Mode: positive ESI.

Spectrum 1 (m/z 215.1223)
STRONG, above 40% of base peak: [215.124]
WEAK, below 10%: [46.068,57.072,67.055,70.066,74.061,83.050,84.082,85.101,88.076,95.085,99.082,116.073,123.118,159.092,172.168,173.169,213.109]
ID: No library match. No formula scored well. Fragments with one fitting formula: 88.076 C4H10NO+, 85.101 C6H13+, 84.082 C5H10N+, 83.050 C5H7O+, 74.061 C3H8NO+, 70.066 C4H8N+, 67.055 C5H7+. Possible markers: 70.066 (proline immonium). It comes off at 13.9 min.

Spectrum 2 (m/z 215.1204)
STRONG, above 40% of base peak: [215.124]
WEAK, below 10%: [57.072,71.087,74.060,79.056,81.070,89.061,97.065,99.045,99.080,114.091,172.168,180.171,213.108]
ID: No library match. No formula scored well. Fragments with one fitting formula: 81.070 C6H9+, 74.060 C3H8NO+. It comes off at 14.4 min.

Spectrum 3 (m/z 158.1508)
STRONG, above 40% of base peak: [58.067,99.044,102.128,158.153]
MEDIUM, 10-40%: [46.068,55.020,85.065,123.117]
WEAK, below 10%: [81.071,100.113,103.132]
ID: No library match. No formula scored well. It comes off at 13.7 min.

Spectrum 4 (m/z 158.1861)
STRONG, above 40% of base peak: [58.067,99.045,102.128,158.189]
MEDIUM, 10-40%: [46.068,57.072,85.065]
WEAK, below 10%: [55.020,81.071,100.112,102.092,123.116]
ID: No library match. No formula scored well. It comes off at 14.7 min.

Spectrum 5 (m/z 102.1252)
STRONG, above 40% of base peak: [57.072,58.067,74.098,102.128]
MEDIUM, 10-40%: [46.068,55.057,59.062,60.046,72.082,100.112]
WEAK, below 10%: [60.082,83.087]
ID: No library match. No formula scored well. It comes off at 14.5 min.

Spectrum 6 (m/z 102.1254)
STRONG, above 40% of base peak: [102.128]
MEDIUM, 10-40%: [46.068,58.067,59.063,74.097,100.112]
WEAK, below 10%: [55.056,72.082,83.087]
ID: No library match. No formula scored well. It comes off at 13.9 min.

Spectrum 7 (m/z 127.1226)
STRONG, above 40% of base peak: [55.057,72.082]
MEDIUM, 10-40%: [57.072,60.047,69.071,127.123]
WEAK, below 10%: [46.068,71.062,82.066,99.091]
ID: Ion formula probably C7H15N2+. This scan alone may not settle the call. It comes off at 13.7 min.

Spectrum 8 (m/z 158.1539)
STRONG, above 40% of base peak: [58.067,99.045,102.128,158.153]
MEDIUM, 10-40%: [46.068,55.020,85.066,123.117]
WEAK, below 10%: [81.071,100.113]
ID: Ion formula probably C9H20NO+. This scan alone may not settle the call. It comes off at 14.7 min.

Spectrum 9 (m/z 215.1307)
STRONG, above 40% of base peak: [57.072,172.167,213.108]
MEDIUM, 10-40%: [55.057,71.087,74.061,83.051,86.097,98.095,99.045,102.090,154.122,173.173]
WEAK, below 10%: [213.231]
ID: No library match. No formula scored well. Fragments with one fitting formula: 98.095 C6H12N+, 86.097 C5H12N+, 71.087 C5H11+. It comes off at 13.5 min.

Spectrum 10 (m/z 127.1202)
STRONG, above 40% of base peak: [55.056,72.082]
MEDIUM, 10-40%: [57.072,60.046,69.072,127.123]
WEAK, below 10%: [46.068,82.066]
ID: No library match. No formula scored well. It comes off at 14.8 min.

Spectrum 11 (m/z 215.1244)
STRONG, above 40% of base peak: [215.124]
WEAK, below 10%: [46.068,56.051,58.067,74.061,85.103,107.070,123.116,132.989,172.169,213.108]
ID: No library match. No formula scored well. Fragments with one fitting formula: 107.070 C4H11O3+, 56.051 C3H6N+. It comes off at 14.4 min.

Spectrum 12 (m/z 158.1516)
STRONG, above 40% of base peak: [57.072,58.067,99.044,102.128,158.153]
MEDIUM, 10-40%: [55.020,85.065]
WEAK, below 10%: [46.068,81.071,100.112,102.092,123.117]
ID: Ion formula probably C9H20NO+. This scan alone may not settle the call. It comes off at 14.8 min.

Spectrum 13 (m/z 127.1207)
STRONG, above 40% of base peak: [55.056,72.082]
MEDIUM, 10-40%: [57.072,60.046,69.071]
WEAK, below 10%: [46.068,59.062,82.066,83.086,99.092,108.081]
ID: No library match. No formula scored well. It comes off at 13.9 min.

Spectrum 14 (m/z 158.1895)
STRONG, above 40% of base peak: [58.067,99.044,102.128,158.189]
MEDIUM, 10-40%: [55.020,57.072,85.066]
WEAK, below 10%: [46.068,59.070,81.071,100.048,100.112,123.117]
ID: Composition C10H24N+; not identified further. Much of the strong signal is not assigned to this ion. It comes off at 14.9 min.

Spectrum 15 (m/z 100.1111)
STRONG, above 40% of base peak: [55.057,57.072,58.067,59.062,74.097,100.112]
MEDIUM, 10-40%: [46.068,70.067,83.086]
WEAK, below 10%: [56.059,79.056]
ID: Ion formula probably C6H14N+. This scan alone may not settle the call. Much of the strong signal is not assigned to this ion. It comes off at 14.6 min.

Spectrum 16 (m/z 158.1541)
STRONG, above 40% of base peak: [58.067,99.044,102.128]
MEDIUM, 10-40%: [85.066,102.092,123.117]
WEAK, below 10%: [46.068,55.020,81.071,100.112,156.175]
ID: Ion formula probably C9H20NO+. This scan alone may not settle the call. It comes off at 13.6 min.

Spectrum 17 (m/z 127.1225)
STRONG, above 40% of base peak: [55.057,72.082 [C4H10N+ loss of C3H5N]]
MEDIUM, 10-40%: [57.072,58.068,60.046,69.071 [C5H9+ loss of C2H6N2],127.122 [precursor]]
WEAK, below 10%: [46.068,82.066 [C5H8N+ loss of C2H7N],86.097 [C5H12N+ loss of C2H3N],99.093 [C5H11N2+ loss of C2H4]]
ID: Ion C7H15N2+, likely [M+H]+ of C7H14N2; structure open. This scan alone may not settle the call. (p = 0.85). It comes off at 14.3 min.
Ranked candidates for C7H14N2 [M+H]+: 6% N'-prop-2-ynylbutane-1,4-diamine, C#CCNCCCCN | 4% 3-(ethylamino)-2-methylbutanenitrile, CCNC(C)C(C)C#N | 90% other

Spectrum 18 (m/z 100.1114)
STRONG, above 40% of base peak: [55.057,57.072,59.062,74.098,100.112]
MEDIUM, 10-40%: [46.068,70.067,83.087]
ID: Ion formula probably C6H14N+. This spectrum alone may not be enough to confirm it. Much of the strong signal is not assigned to this ion. It comes off at 14.0 min.

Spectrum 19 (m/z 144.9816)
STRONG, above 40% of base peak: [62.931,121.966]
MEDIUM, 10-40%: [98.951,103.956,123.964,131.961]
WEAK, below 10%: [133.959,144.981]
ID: Likely inorganic or metal-containing ion. (p = 0.80). It comes off at 14.6 min.

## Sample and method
Species: Taonia atomaria
Mass spectrometer: LCMS-qTOF
Preparation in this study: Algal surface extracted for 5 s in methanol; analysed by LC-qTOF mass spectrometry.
Sample: extract: methanol, 5 s surface dip; material: algal surface extract
Title: Taonia atomaria EMPREINTES project
MassIVE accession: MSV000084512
